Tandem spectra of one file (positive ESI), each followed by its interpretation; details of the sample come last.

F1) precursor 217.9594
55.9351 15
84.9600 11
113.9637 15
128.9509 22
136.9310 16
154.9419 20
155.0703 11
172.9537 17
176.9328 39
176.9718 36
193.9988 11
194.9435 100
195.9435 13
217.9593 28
Likely inorganic or metal-containing ion. Estimated probability 0.80. It comes off at 399 s.

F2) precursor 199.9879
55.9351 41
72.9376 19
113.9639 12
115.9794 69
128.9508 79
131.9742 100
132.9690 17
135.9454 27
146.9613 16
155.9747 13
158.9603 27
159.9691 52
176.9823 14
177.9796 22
Likely inorganic or metal-containing ion. Estimated probability 0.80. It comes off at 400 s.

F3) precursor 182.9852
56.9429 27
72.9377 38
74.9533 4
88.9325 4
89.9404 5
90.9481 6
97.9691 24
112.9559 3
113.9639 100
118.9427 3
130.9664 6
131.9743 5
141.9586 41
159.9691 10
Likely inorganic or metal-containing ion. Estimated probability 0.80. It comes off at 402 s.

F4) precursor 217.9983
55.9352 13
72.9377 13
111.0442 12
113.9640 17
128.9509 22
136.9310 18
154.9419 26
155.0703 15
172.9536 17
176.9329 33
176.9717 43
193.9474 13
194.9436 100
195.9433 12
Likely inorganic or metal-containing ion. Estimated probability 0.80. It comes off at 398 s.

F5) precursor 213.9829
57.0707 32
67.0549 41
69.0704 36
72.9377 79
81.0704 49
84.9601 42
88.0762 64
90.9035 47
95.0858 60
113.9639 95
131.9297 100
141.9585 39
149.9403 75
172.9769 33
Probably not a sample metabolite as such: iron adduct ion, FeC6H9N3Cl+. A better scan would help confirm this. Estimated probability 0.82. It comes off at 399 s.

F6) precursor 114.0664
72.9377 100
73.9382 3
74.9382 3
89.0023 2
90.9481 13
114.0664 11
Ion formula probably C4H8N3O+. Much of the strong signal is not assigned to this ion. It comes off at 401 s.

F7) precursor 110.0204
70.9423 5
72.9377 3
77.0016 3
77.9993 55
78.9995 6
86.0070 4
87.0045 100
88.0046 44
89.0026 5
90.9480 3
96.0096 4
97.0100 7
Probably not a sample metabolite as such: magnesium adduct ion, MgC2H4N3O+. A better scan would help confirm this. Estimated probability 0.89. It comes off at 400 s.

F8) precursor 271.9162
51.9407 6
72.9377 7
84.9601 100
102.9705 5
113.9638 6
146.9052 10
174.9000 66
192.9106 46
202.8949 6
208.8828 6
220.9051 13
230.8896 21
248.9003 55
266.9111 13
Likely inorganic or metal-containing ion. Estimated probability 0.80. It comes off at 397 s.

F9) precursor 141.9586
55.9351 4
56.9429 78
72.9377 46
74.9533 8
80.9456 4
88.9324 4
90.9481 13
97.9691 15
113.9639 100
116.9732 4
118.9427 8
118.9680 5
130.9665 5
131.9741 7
Likely inorganic or metal-containing ion. Estimated probability 0.80. It comes off at 401 s.

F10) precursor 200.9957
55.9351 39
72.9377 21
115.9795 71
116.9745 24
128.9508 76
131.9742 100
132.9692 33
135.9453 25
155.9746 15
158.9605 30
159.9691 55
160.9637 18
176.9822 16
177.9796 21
Likely inorganic or metal-containing ion. Estimated probability 0.80. It comes off at 399 s.

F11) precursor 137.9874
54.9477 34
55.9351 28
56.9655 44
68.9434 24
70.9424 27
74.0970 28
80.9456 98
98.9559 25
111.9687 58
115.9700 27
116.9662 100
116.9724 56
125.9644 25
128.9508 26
Likely inorganic or metal-containing ion. Estimated probability 0.80. It comes off at 402 s.

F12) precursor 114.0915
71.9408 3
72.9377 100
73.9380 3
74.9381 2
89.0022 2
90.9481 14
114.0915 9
Ion formula probably C6H12NO+. This ion alone may not settle the call. Much of the strong signal is not assigned to this ion. It comes off at 401 s.

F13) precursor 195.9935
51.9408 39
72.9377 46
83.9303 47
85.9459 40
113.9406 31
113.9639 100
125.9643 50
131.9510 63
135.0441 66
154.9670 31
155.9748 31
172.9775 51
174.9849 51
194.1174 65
Likely inorganic or metal-containing ion. Estimated probability 0.80. It comes off at 403 s.

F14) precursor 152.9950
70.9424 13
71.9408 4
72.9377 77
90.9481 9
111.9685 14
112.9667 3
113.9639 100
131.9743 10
Likely inorganic or metal-containing ion. Estimated probability 0.80. It comes off at 400 s.

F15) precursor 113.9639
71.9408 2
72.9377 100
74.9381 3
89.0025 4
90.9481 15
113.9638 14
Likely inorganic or metal-containing ion. Estimated probability 0.80. It comes off at 400 s.

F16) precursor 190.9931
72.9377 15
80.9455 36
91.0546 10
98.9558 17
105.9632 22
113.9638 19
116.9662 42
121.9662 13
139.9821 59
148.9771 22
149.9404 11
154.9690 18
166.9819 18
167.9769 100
Likely inorganic or metal-containing ion. Estimated probability 0.65. It comes off at 397 s.

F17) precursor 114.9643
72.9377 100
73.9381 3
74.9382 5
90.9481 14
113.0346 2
Likely inorganic or metal-containing ion. Estimated probability 0.80. It comes off at 403 s.

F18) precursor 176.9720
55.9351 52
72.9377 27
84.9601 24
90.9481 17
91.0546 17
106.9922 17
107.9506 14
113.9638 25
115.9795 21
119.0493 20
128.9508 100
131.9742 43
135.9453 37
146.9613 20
Likely inorganic or metal-containing ion. Estimated probability 0.80. It comes off at 404 s.

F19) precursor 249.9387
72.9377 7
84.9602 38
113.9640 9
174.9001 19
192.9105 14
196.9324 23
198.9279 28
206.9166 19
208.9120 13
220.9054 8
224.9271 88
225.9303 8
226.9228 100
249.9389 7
Likely inorganic or metal-containing ion. Estimated probability 0.80. It comes off at 398 s.

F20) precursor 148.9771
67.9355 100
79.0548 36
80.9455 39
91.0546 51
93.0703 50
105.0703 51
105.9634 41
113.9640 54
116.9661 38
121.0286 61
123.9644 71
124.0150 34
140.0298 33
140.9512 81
Formula: undetermined. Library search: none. It comes off at 402 s.

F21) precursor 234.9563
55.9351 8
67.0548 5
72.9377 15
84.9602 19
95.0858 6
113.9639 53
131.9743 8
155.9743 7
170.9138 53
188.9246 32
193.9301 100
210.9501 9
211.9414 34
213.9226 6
Likely inorganic or metal-containing ion. Estimated probability 0.80. It comes off at 397 s.

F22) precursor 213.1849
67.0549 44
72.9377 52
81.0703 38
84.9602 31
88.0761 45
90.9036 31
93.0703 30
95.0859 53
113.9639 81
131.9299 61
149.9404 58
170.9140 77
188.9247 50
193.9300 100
Fragments: 95.0859 C7H11+, 67.0549 C5H7+. Ion formula probably C13H25O2+. Much of the strong signal is not assigned to this ion. It comes off at 403 s.

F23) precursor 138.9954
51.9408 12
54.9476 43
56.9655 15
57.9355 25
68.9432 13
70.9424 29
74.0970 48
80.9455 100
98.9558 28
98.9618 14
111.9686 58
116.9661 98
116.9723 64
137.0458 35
Likely inorganic or metal-containing ion. Estimated probability 0.80. It comes off at 402 s.

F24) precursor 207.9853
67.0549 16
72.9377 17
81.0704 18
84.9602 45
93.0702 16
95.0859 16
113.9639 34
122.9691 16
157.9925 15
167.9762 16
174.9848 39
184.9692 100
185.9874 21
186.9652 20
Likely inorganic or metal-containing ion. Estimated probability 0.80. It comes off at 400 s.

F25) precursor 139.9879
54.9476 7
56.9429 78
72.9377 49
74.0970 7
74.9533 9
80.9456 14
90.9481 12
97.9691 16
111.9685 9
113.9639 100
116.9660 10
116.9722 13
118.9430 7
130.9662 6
Likely inorganic or metal-containing ion. Estimated probability 0.80. It comes off at 397 s.

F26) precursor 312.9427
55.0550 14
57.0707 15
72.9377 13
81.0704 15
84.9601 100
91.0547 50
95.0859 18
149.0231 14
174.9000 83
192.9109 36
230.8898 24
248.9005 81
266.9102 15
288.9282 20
Likely inorganic or metal-containing ion. Estimated probability 0.80. It comes off at 402 s.

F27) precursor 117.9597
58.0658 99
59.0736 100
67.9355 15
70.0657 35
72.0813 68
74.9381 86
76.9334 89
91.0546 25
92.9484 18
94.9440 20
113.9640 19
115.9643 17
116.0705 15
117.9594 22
Formula: undetermined. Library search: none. It comes off at 397 s.

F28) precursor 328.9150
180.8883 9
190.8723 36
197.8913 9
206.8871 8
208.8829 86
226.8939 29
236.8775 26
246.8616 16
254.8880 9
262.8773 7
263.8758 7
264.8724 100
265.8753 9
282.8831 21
Likely inorganic or metal-containing ion. Estimated probability 0.80. It comes off at 399 s.

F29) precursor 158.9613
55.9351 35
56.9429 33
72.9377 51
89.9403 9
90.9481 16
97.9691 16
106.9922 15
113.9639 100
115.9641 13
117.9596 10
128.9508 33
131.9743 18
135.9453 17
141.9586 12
Likely inorganic or metal-containing ion. Estimated probability 0.80. It comes off at 401 s.

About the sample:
Organism or sample type: Mus musculus
Instrument: Q Exactive
Study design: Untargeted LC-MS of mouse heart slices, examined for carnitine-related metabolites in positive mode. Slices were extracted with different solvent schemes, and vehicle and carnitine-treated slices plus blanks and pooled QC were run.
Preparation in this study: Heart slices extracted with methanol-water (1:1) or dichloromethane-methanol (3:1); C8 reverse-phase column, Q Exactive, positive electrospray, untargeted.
Material: heart slices
Extract: methanol-water (1:1)
Method: C8 column, positive mode, Q Exactive
Latitude and longitude as deposited: 35.19 N, 97.44 W
Data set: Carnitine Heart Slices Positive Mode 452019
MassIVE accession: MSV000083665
